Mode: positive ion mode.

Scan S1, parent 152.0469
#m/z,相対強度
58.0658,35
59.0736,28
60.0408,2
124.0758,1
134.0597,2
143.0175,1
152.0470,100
Small ions: 58.0658 C3H8N+. Tentative formulas, best first: C4H11NO3P+ 0.16. Eluted at 899 s.

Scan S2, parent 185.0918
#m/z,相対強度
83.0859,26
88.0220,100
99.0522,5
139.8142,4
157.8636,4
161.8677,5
Best ion formula, uncertain: C8H13N2O3+. Some main peaks are unassigned, so the spectrum may be mixed. Eluted at 909 s.

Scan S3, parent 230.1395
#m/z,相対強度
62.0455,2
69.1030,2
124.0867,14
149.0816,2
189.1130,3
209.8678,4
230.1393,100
Ion formula C12H16N5+; adduct and structure open. Class: Diazines. A better scan would help confirm this. Eluted at 909 s.
Annotated peaks: 230.1393: precursor; 189.1130: C10H13N4+; 149.0816: C7H9N4+; 124.0867: C6H10N3+

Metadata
Source: Homo sapiens
Mass spectrometer: Q-Exactive HF
Treatment: after mindfulness training
Time: after training
Project: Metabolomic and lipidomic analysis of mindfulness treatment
